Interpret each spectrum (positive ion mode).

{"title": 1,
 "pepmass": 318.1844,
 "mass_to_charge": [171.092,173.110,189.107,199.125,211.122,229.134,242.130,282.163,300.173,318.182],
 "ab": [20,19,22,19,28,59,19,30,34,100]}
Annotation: Precursor loses H2O to 300.173, 2 H2O to 282.163. Ranked ion formulas (unconfirmed): C14H28N3O3S+ 0.11. Eluted at 232 s.

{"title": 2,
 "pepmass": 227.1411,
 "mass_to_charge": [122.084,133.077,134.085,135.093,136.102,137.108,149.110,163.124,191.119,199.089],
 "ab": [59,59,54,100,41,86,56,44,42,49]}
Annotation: Precursor loses 2 H2O to 191.119. Small ions: 137.108 C8H13N2+. Eluted at 233 s.

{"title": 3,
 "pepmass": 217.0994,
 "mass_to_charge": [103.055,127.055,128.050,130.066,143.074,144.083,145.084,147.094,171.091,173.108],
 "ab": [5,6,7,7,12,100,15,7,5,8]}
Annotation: Small ions: 130.066 C9H8N+, 128.050 C9H6N+, 103.055 C8H7+. Eluted at 234 s.

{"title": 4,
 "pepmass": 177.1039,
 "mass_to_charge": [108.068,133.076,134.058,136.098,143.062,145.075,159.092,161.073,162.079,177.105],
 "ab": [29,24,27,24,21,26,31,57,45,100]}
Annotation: Not annotated. Eluted at 235 s.

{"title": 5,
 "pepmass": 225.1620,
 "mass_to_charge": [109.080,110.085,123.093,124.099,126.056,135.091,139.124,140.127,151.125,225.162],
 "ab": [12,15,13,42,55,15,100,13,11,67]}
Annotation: Small ions: 139.124 C8H15N2+. Eluted at 236 s.

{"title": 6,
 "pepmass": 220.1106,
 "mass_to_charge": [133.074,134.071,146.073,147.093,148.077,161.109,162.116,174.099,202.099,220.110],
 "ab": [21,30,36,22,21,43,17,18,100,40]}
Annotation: Precursor loses H2O to 202.099. Eluted at 238 s.

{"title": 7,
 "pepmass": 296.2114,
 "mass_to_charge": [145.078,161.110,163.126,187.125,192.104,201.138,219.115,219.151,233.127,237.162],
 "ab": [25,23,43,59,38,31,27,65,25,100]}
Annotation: Not annotated. Eluted at 238 s.

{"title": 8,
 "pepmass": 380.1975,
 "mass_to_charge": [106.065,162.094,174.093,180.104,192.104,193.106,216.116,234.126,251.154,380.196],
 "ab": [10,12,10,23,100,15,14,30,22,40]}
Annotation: Tentative composition C22H26N3O3+. Much of the strong signal is not assigned to this ion. Eluted at 247 s.

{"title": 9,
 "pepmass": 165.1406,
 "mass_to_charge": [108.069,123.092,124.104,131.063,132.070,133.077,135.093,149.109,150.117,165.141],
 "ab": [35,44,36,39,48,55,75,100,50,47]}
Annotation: Small ions: 123.092 C7H11N2+. Eluted at 249 s.

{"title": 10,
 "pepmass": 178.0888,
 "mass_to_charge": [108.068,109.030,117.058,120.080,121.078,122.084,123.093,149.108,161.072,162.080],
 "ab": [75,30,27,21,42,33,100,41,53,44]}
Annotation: Not annotated. Eluted at 252 s.

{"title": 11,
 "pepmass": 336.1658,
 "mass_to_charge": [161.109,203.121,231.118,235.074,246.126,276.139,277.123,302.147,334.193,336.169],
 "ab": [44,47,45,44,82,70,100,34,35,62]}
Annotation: Unassigned. Eluted at 253 s.

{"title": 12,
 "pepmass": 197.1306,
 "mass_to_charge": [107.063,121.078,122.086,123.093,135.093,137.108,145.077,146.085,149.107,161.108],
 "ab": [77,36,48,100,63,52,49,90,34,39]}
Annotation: Precursor loses 2 H2O to 161.108, C2H4O2 to 137.108. Small ions: 137.108 C8H13N2+. Eluted at 253 s.

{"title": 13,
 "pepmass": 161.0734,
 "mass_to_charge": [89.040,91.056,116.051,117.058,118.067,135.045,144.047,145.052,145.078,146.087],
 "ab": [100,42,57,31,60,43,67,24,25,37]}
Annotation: Precursor loses NH3 to 144.047, HNCO to 118.067, CH3NO to 116.051. Eluted at 254 s.

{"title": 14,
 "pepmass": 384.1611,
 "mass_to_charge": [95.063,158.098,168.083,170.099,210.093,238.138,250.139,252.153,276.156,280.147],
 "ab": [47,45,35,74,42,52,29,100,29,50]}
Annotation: Unassigned. Eluted at 255 s.

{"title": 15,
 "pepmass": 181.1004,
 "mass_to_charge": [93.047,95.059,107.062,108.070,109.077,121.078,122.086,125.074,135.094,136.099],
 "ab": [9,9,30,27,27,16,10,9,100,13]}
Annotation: Precursor loses C2H4O2 to 121.078. Eluted at 258 s.

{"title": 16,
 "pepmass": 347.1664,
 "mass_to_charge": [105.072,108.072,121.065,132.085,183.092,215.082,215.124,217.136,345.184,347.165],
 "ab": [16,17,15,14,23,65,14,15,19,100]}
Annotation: Precursor loses C5H8O4 to 215.124. Eluted at 258 s.

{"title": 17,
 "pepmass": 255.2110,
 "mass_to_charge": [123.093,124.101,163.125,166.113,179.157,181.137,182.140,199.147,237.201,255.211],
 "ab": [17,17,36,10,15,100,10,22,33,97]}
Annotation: Precursor loses H2O to 237.201, C4H8 to 199.147. Eluted at 265 s.

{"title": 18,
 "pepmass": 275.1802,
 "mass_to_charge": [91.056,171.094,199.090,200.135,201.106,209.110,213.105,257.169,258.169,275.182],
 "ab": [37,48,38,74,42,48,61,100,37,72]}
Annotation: Precursor loses H2O to 257.169. Ranked ion formulas (unconfirmed): C13H27N2O2S+ 0.29. Eluted at 270 s.

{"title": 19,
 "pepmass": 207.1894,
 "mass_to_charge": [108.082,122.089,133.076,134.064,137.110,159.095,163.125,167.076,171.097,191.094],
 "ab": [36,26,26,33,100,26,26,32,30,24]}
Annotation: Not annotated. Eluted at 273 s.

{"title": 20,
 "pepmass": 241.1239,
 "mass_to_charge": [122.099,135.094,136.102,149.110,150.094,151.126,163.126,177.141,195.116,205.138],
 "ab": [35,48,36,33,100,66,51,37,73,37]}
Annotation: No annotation. Eluted at 274 s.

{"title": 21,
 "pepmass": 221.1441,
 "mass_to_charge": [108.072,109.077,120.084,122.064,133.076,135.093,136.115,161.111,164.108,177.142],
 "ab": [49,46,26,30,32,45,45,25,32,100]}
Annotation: No confident match or formula. Eluted at 276 s.

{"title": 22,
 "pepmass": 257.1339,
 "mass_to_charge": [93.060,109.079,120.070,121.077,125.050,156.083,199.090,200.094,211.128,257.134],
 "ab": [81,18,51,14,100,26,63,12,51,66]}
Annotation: Precursor loses CH2O2 to 211.128. Eluted at 284 s.

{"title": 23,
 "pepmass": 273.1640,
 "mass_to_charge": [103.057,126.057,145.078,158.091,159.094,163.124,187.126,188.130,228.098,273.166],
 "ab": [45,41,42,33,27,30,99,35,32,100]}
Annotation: Ranked ion formulas (unconfirmed): C13H25N2O2S+ 0.11. Eluted at 287 s.

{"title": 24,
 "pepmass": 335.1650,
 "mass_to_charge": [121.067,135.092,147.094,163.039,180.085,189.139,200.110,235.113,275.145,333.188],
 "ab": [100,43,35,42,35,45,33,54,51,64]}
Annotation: Precursor loses C2H4O2 to 275.145. Eluted at 288 s.

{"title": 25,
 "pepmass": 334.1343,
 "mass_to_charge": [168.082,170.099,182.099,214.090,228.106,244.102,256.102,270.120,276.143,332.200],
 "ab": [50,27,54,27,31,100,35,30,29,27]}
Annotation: Ranked ion formulas (unconfirmed): C13H25N3O3PS+ 0.10. Eluted at 289 s.

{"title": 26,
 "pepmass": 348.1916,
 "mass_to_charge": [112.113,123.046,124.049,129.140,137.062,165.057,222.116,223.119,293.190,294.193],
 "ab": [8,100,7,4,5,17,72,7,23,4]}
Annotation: Tentative composition C18H26N3O4+. Another ion of the same compound would help confirm this. Much of the strong signal is not assigned to this ion. Eluted at 293 s.

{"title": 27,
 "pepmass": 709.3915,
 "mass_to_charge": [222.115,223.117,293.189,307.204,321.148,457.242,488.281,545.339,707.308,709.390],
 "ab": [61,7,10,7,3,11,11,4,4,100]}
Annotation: Tentative composition C35H54N6NaO8+. (p = 0.54). Eluted at 294 s.
Peaks: 222.115 = C15H14N2+•; 709.390 = precursor

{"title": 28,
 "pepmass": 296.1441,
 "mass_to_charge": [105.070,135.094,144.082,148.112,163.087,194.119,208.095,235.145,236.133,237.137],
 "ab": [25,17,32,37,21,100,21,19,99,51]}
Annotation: Small ions: 148.112 C10H14N+, 105.070 C8H9+. Eluted at 294 s.

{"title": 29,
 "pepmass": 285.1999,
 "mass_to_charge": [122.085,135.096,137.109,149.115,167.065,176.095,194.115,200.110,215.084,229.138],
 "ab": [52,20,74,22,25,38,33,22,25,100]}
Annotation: Precursor loses C4H8 to 229.138. Eluted at 295 s.

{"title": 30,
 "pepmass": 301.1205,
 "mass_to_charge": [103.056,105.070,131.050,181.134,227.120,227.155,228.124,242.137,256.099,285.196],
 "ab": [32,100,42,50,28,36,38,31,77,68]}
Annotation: Precursor loses CH3NO to 256.099, C2H2O3 to 227.120. Small ions: 105.070 C8H9+. Eluted at 300 s.

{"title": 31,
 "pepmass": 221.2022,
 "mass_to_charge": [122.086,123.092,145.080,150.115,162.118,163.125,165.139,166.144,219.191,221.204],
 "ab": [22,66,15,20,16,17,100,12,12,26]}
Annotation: Precursor loses C4H8 to 165.139. Small ions: 165.139 C10H17N2+, 123.092 C7H11N2+. Ranked ion formulas (unconfirmed): C14H25N2+ 0.38. Eluted at 303 s.

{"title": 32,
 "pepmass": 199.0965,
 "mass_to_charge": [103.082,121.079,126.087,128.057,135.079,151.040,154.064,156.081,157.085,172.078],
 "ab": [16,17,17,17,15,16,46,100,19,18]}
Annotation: Small ions: 156.081 C11H10N+. Eluted at 304 s.

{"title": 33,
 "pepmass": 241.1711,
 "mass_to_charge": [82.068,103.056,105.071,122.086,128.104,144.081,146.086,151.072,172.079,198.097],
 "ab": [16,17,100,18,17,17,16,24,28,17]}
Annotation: Small ions: 144.081 C10H10N+, 105.071 C8H9+. Eluted at 305 s.

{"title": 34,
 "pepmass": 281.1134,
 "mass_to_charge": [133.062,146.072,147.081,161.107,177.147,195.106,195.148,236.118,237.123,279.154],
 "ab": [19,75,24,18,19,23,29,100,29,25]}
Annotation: No confident match or formula. Eluted at 310 s.

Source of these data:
Organism: Solanum tuberosum
Acquired on: maXis Impact
This injection: method: C18 reversed-phase, positive polarity, maXis Impact; flesh color: White; strain: Russet Burbank; material: potato tuber; treatment: Chips
Project: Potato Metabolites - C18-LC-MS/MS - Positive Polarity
